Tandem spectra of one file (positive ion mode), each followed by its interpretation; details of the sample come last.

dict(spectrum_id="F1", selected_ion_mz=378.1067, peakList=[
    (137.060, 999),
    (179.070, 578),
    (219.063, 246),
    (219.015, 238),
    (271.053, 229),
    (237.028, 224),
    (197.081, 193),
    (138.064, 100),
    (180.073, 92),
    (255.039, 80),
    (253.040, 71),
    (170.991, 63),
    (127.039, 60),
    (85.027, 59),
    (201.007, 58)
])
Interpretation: Candidate ion formulas, none certain: C18H17N3NaO5+ (score 0.09, explains 92%). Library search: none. RT = 3.4 min

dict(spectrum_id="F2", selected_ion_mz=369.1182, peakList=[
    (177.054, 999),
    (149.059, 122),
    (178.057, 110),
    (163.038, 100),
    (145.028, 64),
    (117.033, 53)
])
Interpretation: Tentatively 3-O-Feruloylquinic acid, COc1cc(C=CC(=O)OC2CC(O)(C(=O)O)CC(O)C2O)ccc1O (C17H20O9, [M+H]+). Class: Organooxygen compounds. RT = 3.5 min.
Chance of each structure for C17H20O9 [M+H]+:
3-O-Feruloylquinic acid, COc1cc(C=CC(=O)OC2CC(O)(C(=O)O)CC(O)C2O)ccc1O, p=0.53
COc1ccc(C=CC(=O)OC2CC(O)(C(=O)O)CC(O)C2O)cc1O, p=0.08
4-Feruloylquinic acid, COc1cc(C=CC(=O)OC2C(O)CC(O)(C(=O)O)CC2O)ccc1O, p=0.04
other, p=0.35
Peak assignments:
177.054 C10H9O3+
163.038 C9H7O3+
149.059 C9H9O2+
145.028 C9H5O2+
117.033 C8H5O+

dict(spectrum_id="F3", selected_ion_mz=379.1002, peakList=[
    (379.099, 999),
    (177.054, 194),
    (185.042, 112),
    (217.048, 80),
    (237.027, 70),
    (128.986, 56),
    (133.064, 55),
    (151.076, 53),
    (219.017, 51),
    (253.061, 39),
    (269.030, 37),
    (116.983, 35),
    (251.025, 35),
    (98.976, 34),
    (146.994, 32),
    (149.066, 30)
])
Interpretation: Best ion formula, uncertain: C16H20NaO9+. RT = 3.6 min.
Chance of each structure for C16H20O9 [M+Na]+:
Feruloyl Hexoside, COc1cc(C=CC(=O)OC2OC(CO)C(O)C(O)C2O)ccc1O, p=0.13
COc1cc(C=CC(=O)O)ccc1OC1OC(CO)C(O)C(O)C1O, p=0.03
Gentiopicroside, C=CC1C2=CCOC(=O)C2=COC1OC1OC(CO)C(O)C(O)C1O, p=0.03
other, p=0.81
Peak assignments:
379.099 C16H20NaO9+ (precursor)
269.030 C11H9O8+
185.042 C6H10NaO5+
177.054 C10H9O3+
151.076 C9H11O2+
133.064 C9H9O+
116.983 C3HO5+

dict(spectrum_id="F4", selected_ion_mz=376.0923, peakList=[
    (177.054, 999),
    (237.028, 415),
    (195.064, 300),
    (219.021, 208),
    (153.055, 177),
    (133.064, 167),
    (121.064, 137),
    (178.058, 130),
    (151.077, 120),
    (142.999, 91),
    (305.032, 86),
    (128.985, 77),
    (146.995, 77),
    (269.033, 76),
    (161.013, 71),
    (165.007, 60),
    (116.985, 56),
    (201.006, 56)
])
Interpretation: By mass alone: 153.055 C8H9O3+. No confident formula. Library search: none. RT = 3.6 min

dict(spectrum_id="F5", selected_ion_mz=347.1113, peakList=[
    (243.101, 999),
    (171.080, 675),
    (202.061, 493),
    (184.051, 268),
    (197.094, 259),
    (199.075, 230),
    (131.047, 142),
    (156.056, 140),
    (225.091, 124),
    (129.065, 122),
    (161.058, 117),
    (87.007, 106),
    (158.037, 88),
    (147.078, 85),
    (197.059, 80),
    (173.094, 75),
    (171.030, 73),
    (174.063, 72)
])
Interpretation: Mass differences fit C6H8O6 to 171.080. By mass alone: 87.007 C3H3O3+. No confident formula. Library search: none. RT = 4.5 min

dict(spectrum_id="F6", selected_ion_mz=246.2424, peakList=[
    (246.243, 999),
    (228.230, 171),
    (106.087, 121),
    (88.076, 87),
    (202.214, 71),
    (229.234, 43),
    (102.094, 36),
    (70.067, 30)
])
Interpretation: The ion is C14H32NO2+. A better scan would help confirm this. RT = 5.1 min

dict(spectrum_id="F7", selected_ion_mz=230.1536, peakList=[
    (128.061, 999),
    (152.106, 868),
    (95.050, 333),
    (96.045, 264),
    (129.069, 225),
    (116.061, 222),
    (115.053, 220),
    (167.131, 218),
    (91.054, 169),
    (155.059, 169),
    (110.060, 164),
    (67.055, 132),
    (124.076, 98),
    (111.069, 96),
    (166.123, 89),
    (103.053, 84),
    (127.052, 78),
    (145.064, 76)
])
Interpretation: Probably FA 11:6 amide of isobutylamine, C15H19NO, as [M+H]+. RT = 5.9 min.
Peak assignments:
166.123 C10H16NO+ (loss of C5H4)
152.106 C9H14NO+ (loss of C6H6)
145.064 C10H9O+ (loss of C5H11N)
129.069 C10H9+
128.061 C10H8+•
124.076 C7H10NO+
110.060 C6H8NO+
96.045 C5H6NO+
95.050 C6H7O+
91.054 C7H7+
67.055 C5H7+

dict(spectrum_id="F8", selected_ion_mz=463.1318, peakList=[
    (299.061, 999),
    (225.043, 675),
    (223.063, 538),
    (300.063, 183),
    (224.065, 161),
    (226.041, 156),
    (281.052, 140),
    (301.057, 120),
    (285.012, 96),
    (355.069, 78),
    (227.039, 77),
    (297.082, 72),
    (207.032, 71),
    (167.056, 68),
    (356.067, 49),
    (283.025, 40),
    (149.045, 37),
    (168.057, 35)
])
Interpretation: No confident formula. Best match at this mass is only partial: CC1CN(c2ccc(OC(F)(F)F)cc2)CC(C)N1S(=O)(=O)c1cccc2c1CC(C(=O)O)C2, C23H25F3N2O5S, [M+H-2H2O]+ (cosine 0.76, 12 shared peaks). RT = 8.3 min

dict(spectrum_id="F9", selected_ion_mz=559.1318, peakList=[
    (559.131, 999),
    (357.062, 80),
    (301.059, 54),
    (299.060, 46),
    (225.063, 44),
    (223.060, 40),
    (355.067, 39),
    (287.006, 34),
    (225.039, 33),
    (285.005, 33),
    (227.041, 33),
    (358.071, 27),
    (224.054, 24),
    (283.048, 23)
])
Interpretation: Likely siloxane background ion. A better scan would help confirm this. RT = 8.9 min

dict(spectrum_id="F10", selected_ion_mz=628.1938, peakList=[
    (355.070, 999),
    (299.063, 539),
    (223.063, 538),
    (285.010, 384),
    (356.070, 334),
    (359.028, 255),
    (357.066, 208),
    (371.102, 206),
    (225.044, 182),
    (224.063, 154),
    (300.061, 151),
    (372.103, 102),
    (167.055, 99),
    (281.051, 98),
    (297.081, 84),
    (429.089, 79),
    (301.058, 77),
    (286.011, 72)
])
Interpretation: Likely siloxane background ion. RT = 9.5 min

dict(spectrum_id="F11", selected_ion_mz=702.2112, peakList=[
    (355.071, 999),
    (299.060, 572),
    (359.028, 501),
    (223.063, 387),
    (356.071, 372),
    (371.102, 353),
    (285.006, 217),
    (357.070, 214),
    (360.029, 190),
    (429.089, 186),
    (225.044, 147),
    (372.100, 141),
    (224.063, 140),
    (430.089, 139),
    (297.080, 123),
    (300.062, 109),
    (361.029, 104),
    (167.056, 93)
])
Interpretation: Likely siloxane background ion. RT = 10.0 min

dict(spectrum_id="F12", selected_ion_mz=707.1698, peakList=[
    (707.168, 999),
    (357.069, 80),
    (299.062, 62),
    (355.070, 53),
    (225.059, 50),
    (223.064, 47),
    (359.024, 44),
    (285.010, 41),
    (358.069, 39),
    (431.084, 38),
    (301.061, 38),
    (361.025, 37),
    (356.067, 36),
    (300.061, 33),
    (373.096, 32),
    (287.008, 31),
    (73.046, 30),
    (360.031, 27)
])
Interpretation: Likely siloxane background ion. A better scan would help confirm this. RT = 10.0 min

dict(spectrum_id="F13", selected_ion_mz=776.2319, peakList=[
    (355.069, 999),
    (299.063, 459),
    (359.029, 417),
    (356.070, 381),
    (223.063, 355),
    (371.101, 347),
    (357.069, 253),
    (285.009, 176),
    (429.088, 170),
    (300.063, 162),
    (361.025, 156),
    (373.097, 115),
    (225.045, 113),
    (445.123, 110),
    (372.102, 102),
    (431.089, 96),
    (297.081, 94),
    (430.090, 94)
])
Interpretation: Likely siloxane background ion. RT = 10.5 min

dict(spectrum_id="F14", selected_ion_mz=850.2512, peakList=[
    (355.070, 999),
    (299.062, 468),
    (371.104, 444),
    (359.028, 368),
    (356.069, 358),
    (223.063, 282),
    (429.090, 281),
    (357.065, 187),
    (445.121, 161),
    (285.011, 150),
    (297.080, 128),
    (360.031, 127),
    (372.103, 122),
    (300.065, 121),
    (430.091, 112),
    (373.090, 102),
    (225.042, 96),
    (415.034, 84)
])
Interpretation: Likely siloxane background ion. RT = 10.9 min

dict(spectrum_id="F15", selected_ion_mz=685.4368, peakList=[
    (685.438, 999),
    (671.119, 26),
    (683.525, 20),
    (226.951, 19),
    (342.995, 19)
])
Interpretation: Best ion formula, uncertain: C42H63NaO4P+. This ion alone may not settle the call. RT = 11.7 min

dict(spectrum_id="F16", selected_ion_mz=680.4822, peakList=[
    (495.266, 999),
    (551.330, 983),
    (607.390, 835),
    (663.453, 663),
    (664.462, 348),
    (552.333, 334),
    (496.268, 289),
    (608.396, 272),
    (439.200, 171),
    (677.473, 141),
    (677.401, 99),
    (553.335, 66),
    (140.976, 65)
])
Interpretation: Likely Tris(2,4-di-tert-butylphenyl)phosphate, CC(C)(C)c1ccc(OP(=O)(Oc2ccc(C(C)(C)C)cc2C(C)(C)C)Oc2ccc(C(C)(C)C)cc2C(C)(C)C)c(C(C)(C)C)c1 (C42H63O4P, [M+NH4]+). RT = 11.8 min.
Chance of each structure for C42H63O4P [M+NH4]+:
Tris(2,4-di-tert-butylphenyl)phosphate, CC(C)(C)c1ccc(OP(=O)(Oc2ccc(C(C)(C)C)cc2C(C)(C)C)Oc2ccc(C(C)(C)C)cc2C(C)(C)C)c(C(C)(C)C)c1, p=0.80
other, p=0.20
Peak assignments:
664.462 C42H65O4P+•
663.453 C42H64O4P+ (loss of NH3)
607.390 C38H56O4P+ (loss of C4H11N)
551.330 C34H48O4P+
495.266 C30H40O4P+
439.200 C26H32O4P+

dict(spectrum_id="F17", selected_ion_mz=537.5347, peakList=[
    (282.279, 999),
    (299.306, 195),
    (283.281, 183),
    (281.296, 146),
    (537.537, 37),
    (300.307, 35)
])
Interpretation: [M+H]+ of C34H68N2O2; a weak lead is N-[2-(hexadecanoylamino)ethyl]hexadecanamide, CCCCCCCCCCCCCCCC(=O)NCCNC(=O)CCCCCCCCCCCCCCC or something close to it. RT = 12.0 min.
Chance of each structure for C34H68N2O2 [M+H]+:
N-[2-(hexadecanoylamino)ethyl]hexadecanamide, CCCCCCCCCCCCCCCC(=O)NCCNC(=O)CCCCCCCCCCCCCCC, p=0.68
other, p=0.32
Peak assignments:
537.537 C34H69N2O2+ (precursor)
299.306 C18H39N2O+
282.279 C18H36NO+
281.296 C18H37N2+

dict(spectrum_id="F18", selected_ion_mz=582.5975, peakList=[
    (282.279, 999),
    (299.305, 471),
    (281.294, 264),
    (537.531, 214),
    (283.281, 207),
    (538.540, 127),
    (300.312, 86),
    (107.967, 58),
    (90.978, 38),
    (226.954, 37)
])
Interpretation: [M+NH4]+ of C36H72N2O2; probably N-[2-(hexadecanoylamino)ethyl]octadecanamide, CCCCCCCCCCCCCCCCCC(=O)NCCNC(=O)CCCCCCCCCCCCCCC or a near isomer. RT = 12.0 min.
Chance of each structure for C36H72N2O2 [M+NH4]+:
N-[2-(hexadecanoylamino)ethyl]octadecanamide, CCCCCCCCCCCCCCCCCC(=O)NCCNC(=O)CCCCCCCCCCCCCCC, p=0.72
other, p=0.28
Peak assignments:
299.305 C18H39N2O+
282.279 C18H36NO+
281.294 C18H37N2+

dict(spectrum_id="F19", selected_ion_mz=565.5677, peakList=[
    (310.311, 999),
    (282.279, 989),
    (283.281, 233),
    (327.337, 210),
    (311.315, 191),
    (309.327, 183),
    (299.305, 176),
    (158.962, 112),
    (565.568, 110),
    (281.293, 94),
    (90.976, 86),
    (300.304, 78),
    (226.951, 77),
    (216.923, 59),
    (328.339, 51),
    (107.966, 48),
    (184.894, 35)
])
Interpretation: [M+H]+ of C36H72N2O2; a weak lead is N-[2-(hexadecanoylamino)ethyl]octadecanamide, CCCCCCCCCCCCCCCCCC(=O)NCCNC(=O)CCCCCCCCCCCCCCC or something close to it. RT = 13.1 min.
Chance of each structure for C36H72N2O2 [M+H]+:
N-[2-(hexadecanoylamino)ethyl]octadecanamide, CCCCCCCCCCCCCCCCCC(=O)NCCNC(=O)CCCCCCCCCCCCCCC, p=0.63
other, p=0.37
Peak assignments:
565.568 C36H73N2O2+ (precursor)
327.337 C20H43N2O+
310.311 C20H40NO+
309.327 C20H41N2+
299.305 C18H39N2O+
282.279 C18H36NO+

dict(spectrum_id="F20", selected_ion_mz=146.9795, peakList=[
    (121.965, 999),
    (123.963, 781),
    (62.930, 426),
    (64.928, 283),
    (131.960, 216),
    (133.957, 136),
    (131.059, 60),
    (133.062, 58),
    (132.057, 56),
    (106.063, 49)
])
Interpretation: Likely inorganic or metal-containing ion. RT = 13.2 min

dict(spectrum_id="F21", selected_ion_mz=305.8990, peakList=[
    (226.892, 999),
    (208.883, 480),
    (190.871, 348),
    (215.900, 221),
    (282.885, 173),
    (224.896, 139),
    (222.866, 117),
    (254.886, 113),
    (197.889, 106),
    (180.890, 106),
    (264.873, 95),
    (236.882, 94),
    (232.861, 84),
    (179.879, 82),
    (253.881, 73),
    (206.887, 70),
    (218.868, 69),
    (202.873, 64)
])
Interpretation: Likely inorganic or metal-containing ion. RT = 13.3 min

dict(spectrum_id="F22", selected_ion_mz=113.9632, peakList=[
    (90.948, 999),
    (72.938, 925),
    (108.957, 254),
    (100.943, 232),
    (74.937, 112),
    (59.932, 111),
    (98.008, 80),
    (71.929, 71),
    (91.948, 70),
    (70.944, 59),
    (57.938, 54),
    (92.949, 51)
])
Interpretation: Likely inorganic or metal-containing ion. RT = 13.3 min

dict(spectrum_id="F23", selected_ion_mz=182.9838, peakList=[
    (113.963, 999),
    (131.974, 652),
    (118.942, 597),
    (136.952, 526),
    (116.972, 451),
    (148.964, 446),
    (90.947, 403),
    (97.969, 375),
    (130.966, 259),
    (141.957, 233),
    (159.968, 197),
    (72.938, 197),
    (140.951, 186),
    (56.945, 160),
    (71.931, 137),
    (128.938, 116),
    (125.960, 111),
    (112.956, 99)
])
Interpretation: Likely inorganic or metal-containing ion. RT = 13.3 min

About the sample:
Source given for the study: food metagenome
Instrument: maXis
Study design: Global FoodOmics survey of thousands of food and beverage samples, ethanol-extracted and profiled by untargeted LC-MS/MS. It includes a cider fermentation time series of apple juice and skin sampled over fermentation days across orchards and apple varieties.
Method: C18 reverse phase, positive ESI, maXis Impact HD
Material: food
Extract: ethanol-water
Project: GFOP - Food - Plate1-26;28
